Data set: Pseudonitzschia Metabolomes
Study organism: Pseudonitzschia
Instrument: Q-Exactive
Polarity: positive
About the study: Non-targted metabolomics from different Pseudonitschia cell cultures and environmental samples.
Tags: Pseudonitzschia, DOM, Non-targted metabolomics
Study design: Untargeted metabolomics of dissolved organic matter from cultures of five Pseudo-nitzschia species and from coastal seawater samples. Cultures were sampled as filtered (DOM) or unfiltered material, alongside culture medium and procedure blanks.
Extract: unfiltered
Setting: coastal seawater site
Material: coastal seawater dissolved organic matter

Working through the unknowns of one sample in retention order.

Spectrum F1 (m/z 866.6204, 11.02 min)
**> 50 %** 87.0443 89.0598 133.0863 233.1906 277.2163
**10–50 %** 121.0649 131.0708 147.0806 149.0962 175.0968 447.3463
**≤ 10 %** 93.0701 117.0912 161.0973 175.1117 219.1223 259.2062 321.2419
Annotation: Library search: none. Formula: undetermined. By mass alone: 133.0863 C6H13O3+, 131.0708 C6H11O3+, 121.0649 C8H9O+, 117.0912 C6H13O2+, 93.0701 C7H9+, 89.0598 C4H9O2+, 87.0443 C4H7O2+. Commonly read as 133.0863 (polyethylene glycol unit), 89.0598 (polyethylene glycol unit), though other structures fit.

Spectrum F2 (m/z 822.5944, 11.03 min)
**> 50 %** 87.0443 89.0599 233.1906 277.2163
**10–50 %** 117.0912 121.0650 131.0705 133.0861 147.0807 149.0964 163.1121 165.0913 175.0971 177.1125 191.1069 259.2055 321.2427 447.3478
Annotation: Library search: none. Formula: undetermined. By mass alone: 163.1121 C11H15O+, 149.0964 C10H13O+, 133.0861 C6H13O3+, 131.0705 C6H11O3+, 121.0650 C8H9O+, 117.0912 C6H13O2+, 89.0599 C4H9O2+, 87.0443 C4H7O2+. Commonly read as 133.0861 (polyethylene glycol unit), 89.0599 (polyethylene glycol unit), though other structures fit.

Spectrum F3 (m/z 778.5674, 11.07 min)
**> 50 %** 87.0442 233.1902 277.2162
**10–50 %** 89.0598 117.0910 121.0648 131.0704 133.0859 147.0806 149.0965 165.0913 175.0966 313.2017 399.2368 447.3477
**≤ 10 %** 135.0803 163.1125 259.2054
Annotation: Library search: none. Formula: undetermined. By mass alone: 163.1125 C11H15O+, 149.0965 C10H13O+, 131.0704 C6H11O3+, 117.0910 C6H13O2+, 89.0598 C4H9O2+, 87.0442 C4H7O2+. Commonly read as 89.0598 (polyethylene glycol unit), though other structures fit.

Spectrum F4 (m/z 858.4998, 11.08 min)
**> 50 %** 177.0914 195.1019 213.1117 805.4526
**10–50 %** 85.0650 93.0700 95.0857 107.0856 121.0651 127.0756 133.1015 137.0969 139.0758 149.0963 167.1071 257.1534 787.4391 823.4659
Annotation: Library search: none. Formula: undetermined. By mass alone: 149.0963 C10H13O+, 137.0969 C9H13O+, 133.1015 C10H13+, 127.0756 C7H11O2+, 121.0651 C8H9O+, 107.0856 C8H11+, 95.0857 C7H11+, 93.0700 C7H9+, 85.0650 C5H9O+.

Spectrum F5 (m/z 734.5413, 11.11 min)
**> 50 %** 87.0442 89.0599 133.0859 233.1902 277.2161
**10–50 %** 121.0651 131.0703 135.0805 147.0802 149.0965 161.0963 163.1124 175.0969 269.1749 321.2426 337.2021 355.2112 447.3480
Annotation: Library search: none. Formula: undetermined. By mass alone: 163.1124 C11H15O+, 149.0965 C10H13O+, 135.0805 C9H11O+, 121.0651 C8H9O+, 89.0599 C4H9O2+, 87.0442 C4H7O2+. Commonly read as 89.0599 (polyethylene glycol unit), though other structures fit.

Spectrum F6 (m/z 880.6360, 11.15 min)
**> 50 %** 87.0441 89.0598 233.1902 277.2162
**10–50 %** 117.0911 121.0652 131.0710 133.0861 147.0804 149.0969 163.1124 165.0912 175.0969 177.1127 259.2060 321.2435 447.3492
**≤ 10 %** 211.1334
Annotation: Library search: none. Formula: undetermined. By mass alone: 163.1124 C11H15O+, 149.0969 C10H13O+, 133.0861 C6H13O3+, 131.0710 C6H11O3+, 121.0652 C8H9O+, 117.0911 C6H13O2+, 89.0598 C4H9O2+, 87.0441 C4H7O2+. Commonly read as 133.0861 (polyethylene glycol unit), 89.0598 (polyethylene glycol unit), though other structures fit.

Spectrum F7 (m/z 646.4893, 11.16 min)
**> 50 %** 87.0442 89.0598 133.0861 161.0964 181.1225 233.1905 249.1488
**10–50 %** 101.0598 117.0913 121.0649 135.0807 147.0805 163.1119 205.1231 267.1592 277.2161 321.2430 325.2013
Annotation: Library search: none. Formula: undetermined. By mass alone: 163.1119 C11H15O+, 135.0807 C9H11O+, 133.0861 C6H13O3+, 121.0649 C8H9O+, 117.0913 C6H13O2+, 101.0598 C5H9O2+, 89.0598 C4H9O2+, 87.0442 C4H7O2+. Commonly read as 133.0861 (polyethylene glycol unit), 89.0598 (polyethylene glycol unit), though other structures fit.

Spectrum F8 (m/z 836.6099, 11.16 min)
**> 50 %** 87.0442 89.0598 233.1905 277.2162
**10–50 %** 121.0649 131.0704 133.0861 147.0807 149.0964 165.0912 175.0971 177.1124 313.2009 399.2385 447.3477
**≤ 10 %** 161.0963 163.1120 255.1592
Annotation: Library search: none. Formula: undetermined. By mass alone: 163.1120 C11H15O+, 149.0964 C10H13O+, 133.0861 C6H13O3+, 131.0704 C6H11O3+, 121.0649 C8H9O+, 89.0598 C4H9O2+, 87.0442 C4H7O2+. Commonly read as 133.0861 (polyethylene glycol unit), 89.0598 (polyethylene glycol unit), though other structures fit.

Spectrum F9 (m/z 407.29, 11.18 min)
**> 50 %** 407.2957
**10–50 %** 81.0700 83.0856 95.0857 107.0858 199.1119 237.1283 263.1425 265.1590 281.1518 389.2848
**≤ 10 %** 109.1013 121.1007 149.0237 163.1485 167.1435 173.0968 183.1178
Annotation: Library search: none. Formula: undetermined. By mass alone: 167.1435 C11H19O+, 163.1485 C12H19+, 121.1007 C9H13+, 109.1013 C8H13+, 107.0858 C8H11+, 95.0857 C7H11+, 83.0856 C6H11+, 81.0700 C6H9+.

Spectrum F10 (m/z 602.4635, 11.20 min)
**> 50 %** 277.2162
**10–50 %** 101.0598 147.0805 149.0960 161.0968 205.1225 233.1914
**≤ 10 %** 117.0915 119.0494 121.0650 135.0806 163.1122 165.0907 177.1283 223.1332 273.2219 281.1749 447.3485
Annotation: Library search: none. Formula: undetermined. By mass alone: 135.0806 C9H11O+, 121.0650 C8H9O+, 117.0915 C6H13O2+, 101.0598 C5H9O2+.

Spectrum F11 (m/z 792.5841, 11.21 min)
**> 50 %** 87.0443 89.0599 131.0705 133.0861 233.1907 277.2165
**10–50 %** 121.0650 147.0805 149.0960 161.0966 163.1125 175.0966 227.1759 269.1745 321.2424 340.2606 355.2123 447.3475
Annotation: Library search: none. Formula: undetermined. By mass alone: 163.1125 C11H15O+, 133.0861 C6H13O3+, 131.0705 C6H11O3+, 121.0650 C8H9O+, 89.0599 C4H9O2+, 87.0443 C4H7O2+. Commonly read as 133.0861 (polyethylene glycol unit), 89.0599 (polyethylene glycol unit), though other structures fit.

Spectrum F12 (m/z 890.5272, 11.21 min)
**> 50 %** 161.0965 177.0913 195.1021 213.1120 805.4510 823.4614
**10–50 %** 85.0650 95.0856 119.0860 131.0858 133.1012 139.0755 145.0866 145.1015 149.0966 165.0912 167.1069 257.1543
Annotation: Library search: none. Formula: undetermined. By mass alone: 149.0966 C10H13O+, 145.1015 C11H13+, 145.0866 C7H13O3+, 133.1012 C10H13+, 131.0858 C10H11+, 119.0860 C9H11+, 95.0856 C7H11+, 85.0650 C5H9O+.

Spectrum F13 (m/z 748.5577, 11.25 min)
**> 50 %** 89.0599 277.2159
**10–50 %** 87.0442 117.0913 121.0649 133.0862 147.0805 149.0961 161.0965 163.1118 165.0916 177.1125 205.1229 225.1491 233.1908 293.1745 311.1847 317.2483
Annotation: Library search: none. Formula: undetermined. By mass alone: 133.0862 C6H13O3+, 121.0649 C8H9O+, 117.0913 C6H13O2+, 89.0599 C4H9O2+, 87.0442 C4H7O2+. Commonly read as 133.0862 (polyethylene glycol unit), 89.0599 (polyethylene glycol unit), though other structures fit.

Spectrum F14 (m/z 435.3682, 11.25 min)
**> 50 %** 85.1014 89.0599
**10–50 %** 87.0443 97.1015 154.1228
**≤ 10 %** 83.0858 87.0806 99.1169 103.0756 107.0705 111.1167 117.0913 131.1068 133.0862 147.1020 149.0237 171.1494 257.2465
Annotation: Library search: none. Formula: undetermined. By mass alone: 171.1494 C9H19N2O+, 154.1228 C9H16NO+, 147.1020 C7H15O3+, 133.0862 C6H13O3+, 131.1068 C7H15O2+, 117.0913 C6H13O2+, 111.1167 C8H15+, 107.0705 C4H11O3+, 103.0756 C5H11O2+, 99.1169 C7H15+, 97.1015 C7H13+, 89.0599 C4H9O2+, 87.0806 C5H11O+, 87.0443 C4H7O2+, 85.1014 C6H13+, 83.0858 C6H11+. Commonly read as 89.0599 (polyethylene glycol unit), though other structures fit.

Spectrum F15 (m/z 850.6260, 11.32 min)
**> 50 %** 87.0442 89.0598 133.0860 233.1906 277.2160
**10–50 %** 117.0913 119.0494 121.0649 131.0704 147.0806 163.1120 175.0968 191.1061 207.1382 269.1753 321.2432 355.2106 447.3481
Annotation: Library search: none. Formula: undetermined. By mass alone: 163.1120 C11H15O+, 133.0860 C6H13O3+, 131.0704 C6H11O3+, 121.0649 C8H9O+, 117.0913 C6H13O2+, 89.0598 C4H9O2+, 87.0442 C4H7O2+. Commonly read as 133.0860 (polyethylene glycol unit), 89.0598 (polyethylene glycol unit), though other structures fit.

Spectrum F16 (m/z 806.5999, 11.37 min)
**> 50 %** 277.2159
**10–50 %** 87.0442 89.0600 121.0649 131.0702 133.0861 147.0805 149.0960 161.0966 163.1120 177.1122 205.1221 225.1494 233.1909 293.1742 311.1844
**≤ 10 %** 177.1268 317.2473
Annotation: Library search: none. Formula: undetermined. By mass alone: 163.1120 C11H15O+, 133.0861 C6H13O3+, 121.0649 C8H9O+, 89.0600 C4H9O2+, 87.0442 C4H7O2+. Commonly read as 133.0861 (polyethylene glycol unit), 89.0600 (polyethylene glycol unit), though other structures fit.

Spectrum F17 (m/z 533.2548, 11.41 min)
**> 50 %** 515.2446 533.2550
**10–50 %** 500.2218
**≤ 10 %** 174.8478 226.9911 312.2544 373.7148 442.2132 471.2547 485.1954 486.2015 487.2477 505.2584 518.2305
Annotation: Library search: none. Formula: undetermined.

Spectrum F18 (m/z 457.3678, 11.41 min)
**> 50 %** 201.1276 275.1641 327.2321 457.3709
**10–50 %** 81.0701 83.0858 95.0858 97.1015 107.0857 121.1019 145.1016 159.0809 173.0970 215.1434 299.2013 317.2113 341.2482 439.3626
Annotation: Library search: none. Formula: undetermined. By mass alone: 145.1016 C11H13+, 121.1019 C9H13+, 107.0857 C8H11+, 97.1015 C7H13+, 95.0858 C7H11+, 83.0858 C6H11+, 81.0701 C6H9+.

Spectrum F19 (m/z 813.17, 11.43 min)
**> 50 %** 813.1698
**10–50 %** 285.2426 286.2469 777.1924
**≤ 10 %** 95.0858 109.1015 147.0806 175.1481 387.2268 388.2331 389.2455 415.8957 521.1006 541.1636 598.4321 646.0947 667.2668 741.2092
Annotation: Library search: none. Formula: undetermined. By mass alone: 109.1015 C8H13+, 95.0858 C7H11+.

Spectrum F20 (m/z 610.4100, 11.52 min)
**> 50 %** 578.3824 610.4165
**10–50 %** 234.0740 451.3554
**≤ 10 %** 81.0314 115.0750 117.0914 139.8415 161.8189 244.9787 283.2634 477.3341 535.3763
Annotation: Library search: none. Formula: undetermined.

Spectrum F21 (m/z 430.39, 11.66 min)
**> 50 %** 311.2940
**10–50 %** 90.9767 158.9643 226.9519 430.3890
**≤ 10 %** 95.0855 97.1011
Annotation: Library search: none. Formula: undetermined.

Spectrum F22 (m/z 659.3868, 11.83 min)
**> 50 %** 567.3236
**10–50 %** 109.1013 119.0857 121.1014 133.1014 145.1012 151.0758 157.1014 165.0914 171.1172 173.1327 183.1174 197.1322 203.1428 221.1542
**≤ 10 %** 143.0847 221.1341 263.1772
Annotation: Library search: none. Formula: undetermined. By mass alone: 173.1327 C13H17+, 171.1172 C13H15+, 157.1014 C12H13+, 145.1012 C11H13+, 133.1014 C10H13+, 121.1014 C9H13+, 119.0857 C9H11+, 109.1013 C8H13+.

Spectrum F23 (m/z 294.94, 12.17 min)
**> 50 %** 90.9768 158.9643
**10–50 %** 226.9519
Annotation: Likely inorganic or metal-containing ion. (p = 0.80)

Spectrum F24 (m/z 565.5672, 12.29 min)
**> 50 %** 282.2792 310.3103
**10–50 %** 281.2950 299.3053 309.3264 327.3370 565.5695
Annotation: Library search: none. Formula: undetermined.

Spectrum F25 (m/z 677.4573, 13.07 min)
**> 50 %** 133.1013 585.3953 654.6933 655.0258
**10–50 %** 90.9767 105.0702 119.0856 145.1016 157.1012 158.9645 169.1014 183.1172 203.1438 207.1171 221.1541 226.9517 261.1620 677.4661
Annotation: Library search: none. Formula: undetermined. By mass alone: 169.1014 C13H13+, 157.1012 C12H13+, 145.1016 C11H13+, 133.1013 C10H13+, 119.0856 C9H11+, 105.0702 C8H9+.
